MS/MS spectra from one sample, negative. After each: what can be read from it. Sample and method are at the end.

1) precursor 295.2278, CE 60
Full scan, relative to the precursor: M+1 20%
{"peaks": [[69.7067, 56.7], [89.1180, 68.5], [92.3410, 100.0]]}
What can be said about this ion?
Tentative composition C18H31O3-. A better scan would help confirm this. Much of the strong signal is not assigned to this ion. It comes off at 9.3 min.

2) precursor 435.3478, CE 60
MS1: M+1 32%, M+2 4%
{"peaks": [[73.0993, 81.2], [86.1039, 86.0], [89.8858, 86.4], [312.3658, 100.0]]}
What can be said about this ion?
Tentative composition C27H47O4-. A better scan would help confirm this. Much of the strong signal is not assigned to this ion. It comes off at 9.5 min.

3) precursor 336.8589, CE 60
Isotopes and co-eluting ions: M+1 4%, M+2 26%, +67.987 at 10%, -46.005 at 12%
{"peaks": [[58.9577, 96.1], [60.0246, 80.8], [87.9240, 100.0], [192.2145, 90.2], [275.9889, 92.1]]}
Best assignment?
Reads as inorganic or metal-containing ion. Estimated probability 0.65. It comes off at 9.3 min.

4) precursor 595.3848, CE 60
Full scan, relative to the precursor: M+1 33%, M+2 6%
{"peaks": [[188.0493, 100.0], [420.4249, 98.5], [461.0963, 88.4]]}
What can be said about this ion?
Tentative composition C33H55O9-. A better scan would help confirm this. It comes off at 9.4 min.

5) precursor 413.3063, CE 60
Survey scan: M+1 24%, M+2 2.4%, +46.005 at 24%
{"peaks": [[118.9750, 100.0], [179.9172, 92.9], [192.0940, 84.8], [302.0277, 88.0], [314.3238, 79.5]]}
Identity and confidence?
Tentative composition C27H41O3-. Much of the strong signal is not assigned to this ion. It comes off at 9.5 min.

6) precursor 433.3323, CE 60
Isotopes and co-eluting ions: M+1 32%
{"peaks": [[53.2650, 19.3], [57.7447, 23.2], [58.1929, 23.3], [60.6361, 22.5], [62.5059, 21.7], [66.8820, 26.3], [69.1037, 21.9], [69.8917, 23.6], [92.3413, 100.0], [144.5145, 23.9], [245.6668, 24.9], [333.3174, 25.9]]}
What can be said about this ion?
Tentative composition C27H45O4-. A better scan would help confirm this. Much of the strong signal is not assigned to this ion. It comes off at 9.3 min.

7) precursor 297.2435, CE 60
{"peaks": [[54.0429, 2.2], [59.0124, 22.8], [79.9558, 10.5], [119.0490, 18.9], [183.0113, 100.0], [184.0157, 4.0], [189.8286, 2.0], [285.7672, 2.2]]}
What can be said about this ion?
Tentative composition C18H33O3-. Much of the strong signal is not assigned to this ion. The spectrum may be mixed. It comes off at 9.6 min.

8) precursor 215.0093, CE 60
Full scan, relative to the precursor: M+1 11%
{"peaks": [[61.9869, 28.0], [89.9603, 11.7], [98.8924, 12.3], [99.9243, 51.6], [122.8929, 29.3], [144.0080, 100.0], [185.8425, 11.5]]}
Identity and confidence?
Reads as inorganic or metal-containing ion. Estimated probability 0.80. It comes off at 9.5 min.

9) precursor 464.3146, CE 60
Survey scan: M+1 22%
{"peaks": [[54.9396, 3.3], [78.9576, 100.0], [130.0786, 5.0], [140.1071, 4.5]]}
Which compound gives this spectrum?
Tentative composition C23H47NO6P-. It comes off at 9.3 min.

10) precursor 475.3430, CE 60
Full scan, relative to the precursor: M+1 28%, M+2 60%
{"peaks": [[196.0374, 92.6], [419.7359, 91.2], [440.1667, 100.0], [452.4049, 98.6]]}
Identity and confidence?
Tentative composition C29H47O5-. Much of the strong signal is not assigned to this ion. It comes off at 9.4 min.

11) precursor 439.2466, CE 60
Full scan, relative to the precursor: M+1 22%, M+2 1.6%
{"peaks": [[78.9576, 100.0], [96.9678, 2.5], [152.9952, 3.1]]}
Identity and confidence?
Tentative composition C20H40O8P-. A better scan would help confirm this. It comes off at 9.4 min.

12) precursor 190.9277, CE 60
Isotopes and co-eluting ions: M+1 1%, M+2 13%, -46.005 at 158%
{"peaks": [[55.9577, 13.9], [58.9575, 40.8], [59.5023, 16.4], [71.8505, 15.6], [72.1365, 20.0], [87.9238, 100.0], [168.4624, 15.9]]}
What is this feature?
Reads as inorganic or metal-containing ion. A better scan would help confirm this. Estimated probability 0.78. It comes off at 9.5 min.

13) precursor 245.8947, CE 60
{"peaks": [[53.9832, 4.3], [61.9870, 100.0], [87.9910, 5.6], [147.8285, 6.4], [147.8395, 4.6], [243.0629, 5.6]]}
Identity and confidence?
Reads as inorganic or metal-containing ion. Estimated probability 0.65. It comes off at 9.6 min.

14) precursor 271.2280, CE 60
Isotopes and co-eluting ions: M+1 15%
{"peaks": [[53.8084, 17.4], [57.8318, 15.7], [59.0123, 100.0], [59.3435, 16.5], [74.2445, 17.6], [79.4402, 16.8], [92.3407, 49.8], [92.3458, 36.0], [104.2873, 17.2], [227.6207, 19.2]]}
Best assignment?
Tentative composition C16H31O3-. A better scan would help confirm this. Much of the strong signal is not assigned to this ion. It comes off at 9.3 min.

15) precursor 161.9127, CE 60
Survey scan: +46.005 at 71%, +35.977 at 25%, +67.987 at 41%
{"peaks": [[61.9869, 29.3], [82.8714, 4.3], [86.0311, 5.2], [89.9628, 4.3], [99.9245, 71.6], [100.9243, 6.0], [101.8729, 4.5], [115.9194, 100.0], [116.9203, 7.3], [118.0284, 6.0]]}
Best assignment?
Reads as inorganic or metal-containing ion. Estimated probability 0.80. It comes off at 9.5 min.

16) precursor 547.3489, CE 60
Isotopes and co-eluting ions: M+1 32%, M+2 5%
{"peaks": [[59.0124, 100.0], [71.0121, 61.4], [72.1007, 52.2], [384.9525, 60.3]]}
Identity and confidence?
Tentative composition C28H51O10-. Much of the strong signal is not assigned to this ion. It comes off at 9.4 min.

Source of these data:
Organism or sample type: Rattus norvegicus
Mass spectrometer: Thermo Q Exactive Orbitrap
Sample: treatment: normal saline (control); health: healthy control; material: feces; chromatography: Reversed phase; ACQUITY UPLC HSS T3 (100 x 2.1mm, 1.8um); sample source: normal saline; concentration: 0.90%
Data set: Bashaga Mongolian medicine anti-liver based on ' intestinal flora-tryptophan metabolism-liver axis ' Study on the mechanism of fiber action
